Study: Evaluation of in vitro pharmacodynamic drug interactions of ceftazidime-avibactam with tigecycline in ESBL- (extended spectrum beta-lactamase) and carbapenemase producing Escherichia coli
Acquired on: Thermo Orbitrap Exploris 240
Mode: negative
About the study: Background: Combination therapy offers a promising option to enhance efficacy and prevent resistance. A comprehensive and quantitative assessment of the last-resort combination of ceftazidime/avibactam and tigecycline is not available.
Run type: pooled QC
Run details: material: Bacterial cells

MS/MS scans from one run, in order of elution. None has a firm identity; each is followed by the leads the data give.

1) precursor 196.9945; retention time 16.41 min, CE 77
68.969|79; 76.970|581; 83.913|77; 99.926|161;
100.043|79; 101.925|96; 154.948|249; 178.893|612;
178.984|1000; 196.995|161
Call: Reads as inorganic or metal-containing ion.

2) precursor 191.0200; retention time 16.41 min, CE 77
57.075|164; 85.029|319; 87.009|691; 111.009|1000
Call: [M-H]- of C6H8O7; probably Citric acid, O=C(O)CC(O)(CC(=O)O)C(=O)O or a near isomer. Class: Carboxylic acids and derivatives.
Candidates for C6H8O7 [M-H]-, with the chance of each: Citric acid, O=C(O)CC(O)(CC(=O)O)C(=O)O: 45%; not listed: 55%

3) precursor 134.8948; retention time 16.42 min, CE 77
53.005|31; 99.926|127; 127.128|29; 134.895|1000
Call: Reads as inorganic or metal-containing ion. This scan alone may not settle the call.

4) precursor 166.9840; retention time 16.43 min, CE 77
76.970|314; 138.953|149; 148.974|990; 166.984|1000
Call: Reads as inorganic or metal-containing ion.

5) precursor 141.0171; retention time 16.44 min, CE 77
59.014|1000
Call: Best ion formula, uncertain: C4H6NaO4-. This ion alone may not settle the call.

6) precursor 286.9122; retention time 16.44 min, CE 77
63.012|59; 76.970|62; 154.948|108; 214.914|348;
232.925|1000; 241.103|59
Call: Reads as inorganic or metal-containing ion. This scan alone may not settle the call.

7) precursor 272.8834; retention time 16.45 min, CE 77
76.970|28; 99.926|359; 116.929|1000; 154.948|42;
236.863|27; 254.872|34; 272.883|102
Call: Reads as inorganic or metal-containing ion. This scan alone may not settle the call.

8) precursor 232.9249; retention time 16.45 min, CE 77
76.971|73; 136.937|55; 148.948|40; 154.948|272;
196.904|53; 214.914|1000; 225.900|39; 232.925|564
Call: Reads as inorganic or metal-containing ion.

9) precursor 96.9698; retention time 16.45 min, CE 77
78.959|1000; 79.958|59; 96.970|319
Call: Neutral losses: H2O to 78.959. Best ion formula, uncertain: CH2ClO3-. This scan alone may not settle the call.
Candidates for CH3ClO3 [M-H]-, with the chance of each: chloromethanetriol, OC(O)(O)Cl: 21%; not listed: 79%

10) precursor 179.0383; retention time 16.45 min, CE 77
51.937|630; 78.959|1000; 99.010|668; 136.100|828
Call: Best ion formula, uncertain: C6H11O4S-. This scan alone may not settle the call. Some main peaks are unassigned, so the spectrum may be mixed.

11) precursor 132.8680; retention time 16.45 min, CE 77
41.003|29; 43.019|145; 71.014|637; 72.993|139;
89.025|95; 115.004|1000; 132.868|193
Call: No formula scored well. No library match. The spectrum may be mixed.

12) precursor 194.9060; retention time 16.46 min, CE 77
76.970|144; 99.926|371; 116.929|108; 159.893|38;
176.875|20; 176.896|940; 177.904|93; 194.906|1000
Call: Reads as inorganic or metal-containing ion.

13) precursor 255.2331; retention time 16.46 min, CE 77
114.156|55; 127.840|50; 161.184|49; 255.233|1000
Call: Best ion formula, uncertain: C16H31O2-.

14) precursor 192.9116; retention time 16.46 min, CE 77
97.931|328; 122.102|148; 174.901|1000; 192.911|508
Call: Reads as inorganic or metal-containing ion. This scan alone may not settle the call.

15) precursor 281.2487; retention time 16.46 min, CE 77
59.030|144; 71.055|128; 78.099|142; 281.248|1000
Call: Composition C18H33O2-; not identified further.
